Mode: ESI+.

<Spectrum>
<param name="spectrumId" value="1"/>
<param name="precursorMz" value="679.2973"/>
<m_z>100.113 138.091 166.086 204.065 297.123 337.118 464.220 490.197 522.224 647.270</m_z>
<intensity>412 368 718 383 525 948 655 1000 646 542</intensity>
<ann>"C6H14N+" "C8H12NO+" "C9H12NO2+" "C11H10NO3+" "C17H17N2O3+" "C19H17N2O4+" "" "C27H28N3O6+" "C28H32N3O7+" "C34H39N4O9+"</ann>
</Spectrum>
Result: [M+H]+ of C35H42N4O10; best candidate, uncertain: Hv-NCC-1, COC(=O)C1C(=O)c2c([nH]c(Cc3[nH]c(C=O)c(C)c3CCO)c2C)C1c1[nH]c(CC2NC(=O)C(C(O)CO)=C2C)c(C)c1CCC(=O)O. Energy setting: 27.5.
Chance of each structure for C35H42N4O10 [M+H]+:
  57% Hv-NCC-1, COC(=O)C1C(=O)c2c([nH]c(Cc3[nH]c(C=O)c(C)c3CCO)c2C)C1c1[nH]c(CC2NC(=O)C(C(O)CO)=C2C)c(C)c1CCC(=O)O
  43% none of these

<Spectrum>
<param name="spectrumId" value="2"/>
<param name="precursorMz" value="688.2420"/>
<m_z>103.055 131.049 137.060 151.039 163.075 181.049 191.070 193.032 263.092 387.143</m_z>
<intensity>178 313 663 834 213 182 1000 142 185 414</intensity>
<ann>"C8H7+" "C9H7O+" "C8H9O2+" "C8H7O3+" "C10H11O2+" "C9H9O4+" "C11H11O3+" "C10H9O2S+" "C14H15O5+" "C21H23O7+"</ann>
</Spectrum>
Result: Best ion formula, uncertain: C34H42NO12S+. Energy setting: 27.5.

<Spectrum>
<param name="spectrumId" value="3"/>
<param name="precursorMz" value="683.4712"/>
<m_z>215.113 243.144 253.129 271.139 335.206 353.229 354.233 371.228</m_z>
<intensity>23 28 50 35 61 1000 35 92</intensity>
<ann>"" "" "C10H21O7+" "" "C16H31O7+" "C18H34NaO5+" "" "C16H35O9+"</ann>
</Spectrum>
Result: Best ion formula, uncertain: C36H68NaO10+. Energy setting: 27.5.

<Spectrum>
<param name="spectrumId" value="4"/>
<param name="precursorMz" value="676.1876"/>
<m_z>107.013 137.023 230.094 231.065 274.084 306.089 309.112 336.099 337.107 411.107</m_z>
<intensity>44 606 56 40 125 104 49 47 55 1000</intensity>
<ann>"" "C7H5O3+" "" "C13H11O4+" "C15H14O5+•" "C19H14O4+•" "C19H17O4+" "" "C20H17O5+" "C22H19O8+"</ann>
</Spectrum>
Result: Best ion formula, uncertain: C31H34NO16+. Energy setting: 27.5.

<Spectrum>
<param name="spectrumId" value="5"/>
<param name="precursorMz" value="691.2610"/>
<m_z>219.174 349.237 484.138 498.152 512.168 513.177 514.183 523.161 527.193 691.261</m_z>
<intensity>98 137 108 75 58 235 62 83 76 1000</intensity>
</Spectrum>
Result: Formula: undetermined. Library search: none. Energy setting: 27.5.

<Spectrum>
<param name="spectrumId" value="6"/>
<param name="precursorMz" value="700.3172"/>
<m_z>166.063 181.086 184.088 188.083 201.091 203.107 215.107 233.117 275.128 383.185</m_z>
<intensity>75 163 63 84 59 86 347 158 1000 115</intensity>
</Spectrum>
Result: Candidate ion formulas, none certain: C33H50NO15+ (score 0.77, explains 94%). The first would be C33H46O15 as [M+NH4]+. Under C33H50NO15+: fragments: 383.185 C23H27O5+, 275.128 C16H19O4+, 233.117 C14H17O3+, 215.107 C14H15O2+, 203.107 C13H15O2+, 201.091 C13H13O2+, 181.086 C10H13O3+. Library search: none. Energy setting: 27.5.

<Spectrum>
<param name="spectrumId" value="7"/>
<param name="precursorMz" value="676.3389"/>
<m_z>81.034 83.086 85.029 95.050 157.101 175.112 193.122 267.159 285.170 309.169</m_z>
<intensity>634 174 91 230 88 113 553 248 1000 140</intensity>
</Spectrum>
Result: By mass alone: 157.101 C12H13+, 95.050 C6H7O+. Formula: undetermined. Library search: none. Energy setting: 27.5.

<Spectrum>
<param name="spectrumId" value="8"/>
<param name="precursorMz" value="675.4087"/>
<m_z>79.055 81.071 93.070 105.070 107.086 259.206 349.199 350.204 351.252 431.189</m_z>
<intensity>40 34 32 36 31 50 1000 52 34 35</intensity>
<ann>"C6H7+" "" "" "" "" "C18H27O+" "C18H30NaO5+" "" "" ""</ann>
</Spectrum>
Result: Best ion formula, uncertain: C36H60NaO10+. Energy setting: 27.5.

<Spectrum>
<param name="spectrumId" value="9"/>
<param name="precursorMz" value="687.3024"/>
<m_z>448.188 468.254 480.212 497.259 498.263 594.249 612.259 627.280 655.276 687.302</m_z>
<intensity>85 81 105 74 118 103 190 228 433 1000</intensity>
<ann>"C25H26N3O5+" "C31H34NO3+" "C26H30N3O6+" "C35H33N2O+" "" "C36H36NO7+" "" "C35H39N4O7+" "C36H39N4O8+" "C37H43N4O9+ precursor"</ann>
</Spectrum>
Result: Best ion formula, uncertain: C37H43N4O9+. Energy setting: 27.5.

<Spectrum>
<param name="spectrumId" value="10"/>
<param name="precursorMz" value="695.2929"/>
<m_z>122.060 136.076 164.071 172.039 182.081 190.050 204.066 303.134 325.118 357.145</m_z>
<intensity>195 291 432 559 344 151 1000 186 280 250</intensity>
<ann>"C7H8NO+" "C8H10NO+" "C9H10NO2+" "C10H6NO2+" "C9H12NO3+" "C10H8NO3+" "C11H10NO3+" "C16H19N2O4+" "C18H17N2O4+" "C19H21N2O5+"</ann>
</Spectrum>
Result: Likely formula C35H42N4O11 ([M+H]+, ion C35H43N4O11+). Energy setting: 27.5.

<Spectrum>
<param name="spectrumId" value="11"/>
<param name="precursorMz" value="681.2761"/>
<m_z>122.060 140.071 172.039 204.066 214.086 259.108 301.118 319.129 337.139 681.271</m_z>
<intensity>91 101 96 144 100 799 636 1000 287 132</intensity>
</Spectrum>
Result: By mass alone: 140.071 C7H10NO2+, 122.060 C7H8NO+. Candidate ion formulas, none certain: C34H41N4O11+ (score 0.20, explains 96%). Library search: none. Energy setting: 27.5.

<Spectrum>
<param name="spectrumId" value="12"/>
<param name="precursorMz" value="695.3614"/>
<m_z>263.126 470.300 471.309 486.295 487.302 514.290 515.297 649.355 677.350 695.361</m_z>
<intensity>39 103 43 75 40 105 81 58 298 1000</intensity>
<ann>"C13H20NaO4+" "C27H43NaO5+•" "C27H44NaO5+" "C27H43NaO6+•" "" "C28H43NaO7+•" "C28H44NaO7+" "C33H54NaO11+" "C34H54NaO12+" "C34H56NaO13+ precursor"</ann>
</Spectrum>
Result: Likely formula C34H56O13 ([M+Na]+, ion C34H56NaO13+). Energy setting: 27.5.

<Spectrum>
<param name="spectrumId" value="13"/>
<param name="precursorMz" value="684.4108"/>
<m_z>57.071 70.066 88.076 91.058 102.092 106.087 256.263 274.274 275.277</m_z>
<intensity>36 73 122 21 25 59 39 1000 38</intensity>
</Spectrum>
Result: By mass alone: 106.087 C4H12NO2+. Candidate ion formulas, none certain: C39H58NO9+ (score 0.43, explains 54%). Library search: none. Energy setting: 27.5.

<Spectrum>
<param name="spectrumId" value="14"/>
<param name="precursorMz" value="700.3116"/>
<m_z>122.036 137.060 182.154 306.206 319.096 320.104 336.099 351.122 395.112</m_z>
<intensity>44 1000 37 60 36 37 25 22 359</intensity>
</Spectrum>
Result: Candidate ion formulas, none certain: C32H50N3O12S+ (score 0.14, explains 97%). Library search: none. Energy setting: 27.5.

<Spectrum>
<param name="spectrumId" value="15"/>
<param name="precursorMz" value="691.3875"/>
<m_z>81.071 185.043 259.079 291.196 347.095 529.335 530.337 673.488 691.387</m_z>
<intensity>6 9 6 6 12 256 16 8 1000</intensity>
<ann>"" "" "" "" "C12H20NaO10+" "C26H50NaO9+" "" "" "C32H60NaO14+ precursor"</ann>
</Spectrum>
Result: Best ion formula, uncertain: C32H60NaO14+. Energy setting: 27.5.

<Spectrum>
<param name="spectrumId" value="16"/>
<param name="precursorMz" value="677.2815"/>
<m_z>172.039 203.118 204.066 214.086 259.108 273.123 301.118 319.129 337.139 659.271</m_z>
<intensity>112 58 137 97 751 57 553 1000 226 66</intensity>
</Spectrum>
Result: Candidate ion formulas, none certain: C35H41N4O10+ (score 0.24, explains 94%). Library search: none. Energy setting: 27.5.

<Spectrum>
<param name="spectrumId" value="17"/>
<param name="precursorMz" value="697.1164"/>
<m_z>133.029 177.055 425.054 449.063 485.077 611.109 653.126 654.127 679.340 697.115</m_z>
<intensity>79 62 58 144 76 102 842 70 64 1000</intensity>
<ann>"C8H5O2+" "C10H9O3+" "" "C25H14NaO7+" "" "" "C33H26NaO13+" "" "" "C34H26NaO15+ precursor"</ann>
</Spectrum>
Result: Best ion formula, uncertain: C34H26NaO15+. Energy setting: 27.5.

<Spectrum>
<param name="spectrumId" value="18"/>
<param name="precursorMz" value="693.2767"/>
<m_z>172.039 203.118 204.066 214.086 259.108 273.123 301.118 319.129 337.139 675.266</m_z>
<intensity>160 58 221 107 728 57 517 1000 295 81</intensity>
<ann>"C10H6NO2+" "C12H15N2O+" "C11H10NO3+" "C13H12NO2+" "C14H15N2O3+" "C15H17N2O3+" "C16H17N2O4+" "C16H19N2O5+" "C16H21N2O6+" "C35H39N4O10+"</ann>
</Spectrum>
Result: Best ion formula, uncertain: C35H41N4O11+. Energy setting: 27.5.

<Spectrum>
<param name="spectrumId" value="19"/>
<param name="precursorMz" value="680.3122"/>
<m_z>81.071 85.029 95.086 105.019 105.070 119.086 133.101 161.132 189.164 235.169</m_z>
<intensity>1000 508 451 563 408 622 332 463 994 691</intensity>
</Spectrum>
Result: By mass alone: 161.132 C12H17+, 133.101 C10H13+, 119.086 C9H11+, 105.070 C8H9+, 105.019 C3H5O4+, 95.086 C7H11+, 85.029 C4H5O2+. Formula: undetermined. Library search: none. Energy setting: 27.5.

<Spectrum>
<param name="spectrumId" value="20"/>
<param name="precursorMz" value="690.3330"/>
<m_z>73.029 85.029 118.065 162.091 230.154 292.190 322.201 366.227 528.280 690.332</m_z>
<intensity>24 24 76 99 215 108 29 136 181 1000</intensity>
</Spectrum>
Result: Precursor loses C6H10O5 to 528.280, C12H20O10 to 366.227. Candidate ion formulas, none certain: C32H52NO15+ (score 0.72, explains 76%). Under C32H52NO15+: assigned ions: 528.280 C26H42NO10+, 366.227 C20H32NO5+, 322.201 C18H28NO4+, 292.190 C17H26NO3+, 230.154 C15H20NO+, 162.091 C10H12NO+, 85.029 C4H5O2+, 73.029 C3H5O2+. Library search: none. Energy setting: 27.5.

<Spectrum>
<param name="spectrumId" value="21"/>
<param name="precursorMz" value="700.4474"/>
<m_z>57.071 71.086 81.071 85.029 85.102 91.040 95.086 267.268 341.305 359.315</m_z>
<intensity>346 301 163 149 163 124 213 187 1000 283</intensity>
<ann>"C4H9+" "C5H11+" "C6H9+" "C4H5O2+" "C6H13+" "C3H7O3+" "C7H11+" "C18H35O+" "C21H41O3+" "C21H43O4+"</ann>
</Spectrum>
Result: Best ion formula, uncertain: C33H66NO14+. Energy setting: 27.5.

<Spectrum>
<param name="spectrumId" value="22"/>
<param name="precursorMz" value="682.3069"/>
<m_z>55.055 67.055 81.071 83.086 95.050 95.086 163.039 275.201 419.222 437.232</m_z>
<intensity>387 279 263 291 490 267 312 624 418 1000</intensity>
<ann>"C4H7+" "C5H7+" "C6H9+" "C6H11+" "C6H7O+" "C7H11+" "C9H7O3+" "C18H27O2+" "" "C27H33O5+"</ann>
</Spectrum>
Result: Best ion formula, uncertain: C33H48NO14+. Energy setting: 27.5.

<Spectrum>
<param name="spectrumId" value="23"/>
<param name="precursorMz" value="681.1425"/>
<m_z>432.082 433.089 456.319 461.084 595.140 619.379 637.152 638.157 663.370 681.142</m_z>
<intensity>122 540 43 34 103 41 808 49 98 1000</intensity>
<ann>"C22H17NaO8+•" "C22H18NaO8+" "" "C23H18NaO9+" "" "" "C30H30NaO14+" "" "" "C31H30NaO16+ precursor"</ann>
</Spectrum>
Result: Likely formula C31H30O16 ([M+Na]+, ion C31H30NaO16+). Energy setting: 27.5.

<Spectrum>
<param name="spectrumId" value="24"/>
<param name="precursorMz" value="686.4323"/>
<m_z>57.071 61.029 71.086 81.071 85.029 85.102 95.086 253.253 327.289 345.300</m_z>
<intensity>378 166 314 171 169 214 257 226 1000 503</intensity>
<ann>"C4H9+" "C2H5O2+" "C5H11+" "C6H9+" "C4H5O2+" "C6H13+" "C7H11+" "C17H33O+" "C20H39O3+" "C20H41O4+"</ann>
</Spectrum>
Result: Best ion formula, uncertain: C32H64NO14+. Energy setting: 27.5.

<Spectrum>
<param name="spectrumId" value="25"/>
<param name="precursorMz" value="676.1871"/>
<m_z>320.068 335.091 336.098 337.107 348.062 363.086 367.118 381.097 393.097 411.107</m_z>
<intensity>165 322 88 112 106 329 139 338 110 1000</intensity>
<ann>"C19H12O5+•" "C20H15O5+" "" "C20H17O5+" "C20H12O6+•" "C21H15O6+" "C21H19O6+" "C21H17O7+" "C22H17O7+" "C22H19O8+"</ann>
</Spectrum>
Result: Likely formula C31H30O16 ([M+NH4]+, ion C31H34NO16+). Energy setting: 27.5.

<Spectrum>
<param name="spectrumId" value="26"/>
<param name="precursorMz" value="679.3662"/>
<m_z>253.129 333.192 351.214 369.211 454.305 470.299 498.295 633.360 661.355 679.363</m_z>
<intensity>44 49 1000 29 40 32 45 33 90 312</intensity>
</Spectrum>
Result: Formula: undetermined. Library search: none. Energy setting: 27.5.

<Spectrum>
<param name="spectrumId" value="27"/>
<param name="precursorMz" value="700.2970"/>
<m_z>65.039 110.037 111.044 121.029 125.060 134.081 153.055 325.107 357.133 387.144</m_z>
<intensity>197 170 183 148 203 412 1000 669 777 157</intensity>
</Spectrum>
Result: By mass alone: 153.055 C8H9O3+, 134.081 C5H12NO3+, 125.060 C7H9O2+, 111.044 C6H7O2+. Candidate ion formulas, none certain: C36H46NO13+ (score 0.43, explains 92%). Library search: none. Energy setting: 27.5.

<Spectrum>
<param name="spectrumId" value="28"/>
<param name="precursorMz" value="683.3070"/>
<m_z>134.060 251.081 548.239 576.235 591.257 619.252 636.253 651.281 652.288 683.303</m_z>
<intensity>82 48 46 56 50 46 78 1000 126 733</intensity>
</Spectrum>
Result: Precursor loses CH4O to 651.281. By mass alone: 134.060 C8H8NO+. Formula: undetermined. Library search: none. Energy setting: 27.5.

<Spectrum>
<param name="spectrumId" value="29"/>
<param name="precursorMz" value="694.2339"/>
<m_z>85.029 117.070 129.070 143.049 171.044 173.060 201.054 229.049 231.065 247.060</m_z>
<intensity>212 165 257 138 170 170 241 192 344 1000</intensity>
<ann>"C4H5O2+" "C9H9+" "C10H9+" "C10H7O+" "C11H7O2+" "C11H9O2+" "C12H9O3+" "C13H9O4+" "C13H11O4+" "C13H11O5+"</ann>
</Spectrum>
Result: Best ion formula, uncertain: C32H40NO16+. Energy setting: 27.5.

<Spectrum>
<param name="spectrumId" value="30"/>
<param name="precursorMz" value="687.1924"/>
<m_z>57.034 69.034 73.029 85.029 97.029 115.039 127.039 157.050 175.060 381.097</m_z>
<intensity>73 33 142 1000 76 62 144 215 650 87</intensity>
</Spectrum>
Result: By mass alone: 157.050 C7H9O4+, 127.039 C6H7O3+, 115.039 C5H7O3+, 97.029 C5H5O2+. Formula: undetermined. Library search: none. Energy setting: 27.5.

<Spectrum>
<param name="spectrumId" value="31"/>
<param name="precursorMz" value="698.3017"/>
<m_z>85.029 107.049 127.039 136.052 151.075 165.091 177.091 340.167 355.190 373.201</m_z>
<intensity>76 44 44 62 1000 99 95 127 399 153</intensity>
<ann>"C4H5O2+" "C7H7O+" "C6H7O3+" "" "C9H11O2+" "C10H13O2+" "C11H13O2+" "C21H24O4+•" "C22H27O4+" "C22H29O5+"</ann>
</Spectrum>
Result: Best ion formula, uncertain: C33H48NO15+. Energy setting: 27.5.

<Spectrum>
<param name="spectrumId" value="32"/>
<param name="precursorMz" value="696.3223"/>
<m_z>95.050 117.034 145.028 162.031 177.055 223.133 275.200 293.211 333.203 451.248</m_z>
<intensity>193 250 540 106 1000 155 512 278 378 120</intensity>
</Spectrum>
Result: Candidate ion formulas, none certain: C34H50NO14+ (score 0.58, explains 82%). The first would be C34H46O14 as [M+NH4]+. Under C34H50NO14+: fragment formulas: 451.248 C28H35O5+, 293.211 C18H29O3+, 275.200 C18H27O2+, 223.133 C13H19O3+, 177.055 C10H9O3+, 145.028 C9H5O2+, 117.034 C8H5O+, 95.050 C6H7O+. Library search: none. Energy setting: 27.5.

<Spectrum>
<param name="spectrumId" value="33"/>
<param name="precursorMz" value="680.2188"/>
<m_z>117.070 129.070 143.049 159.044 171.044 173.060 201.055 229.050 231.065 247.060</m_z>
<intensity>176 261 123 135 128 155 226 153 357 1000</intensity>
<ann>"C9H9+" "C10H9+" "C10H7O+" "C10H7O2+" "C11H7O2+" "C11H9O2+" "C12H9O3+" "C13H9O4+" "C13H11O4+" "C13H11O5+"</ann>
</Spectrum>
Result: Likely formula C31H34O16 ([M+NH4]+, ion C31H38NO16+). Energy setting: 27.5.
Chance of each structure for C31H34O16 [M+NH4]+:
  11% O=C1OCC2C(OC3OC(COC4OCC(O)C(O)C4O)C(O)C(O)C3O)c3cc4c(cc3C(c3ccc5c(c3)OCO5)C12)OCO4
  5% COc1cc(C2c3cc4c(c(OC5OC(CO)C(O)C(OC(=O)CCC(=O)O)C5O)c3CC3COC(=O)C32)OCO4)cc(OC)c1O (in silico)
  84% none of these

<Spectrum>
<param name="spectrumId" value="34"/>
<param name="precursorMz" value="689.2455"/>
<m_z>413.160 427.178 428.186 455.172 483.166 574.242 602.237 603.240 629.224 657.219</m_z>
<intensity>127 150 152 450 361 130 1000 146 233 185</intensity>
<ann>"" "C25H23N4O3+" "C27H26NO4+" "" "" "C31H34N4O7+•" "" "" "C33H33N4O9+" "C34H33N4O10+"</ann>
</Spectrum>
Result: Best ion formula, uncertain: C35H37N4O11+. Energy setting: 27.5.

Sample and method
Study organism: Rostellularia procumbens
MS platform: Q Exactive
Project: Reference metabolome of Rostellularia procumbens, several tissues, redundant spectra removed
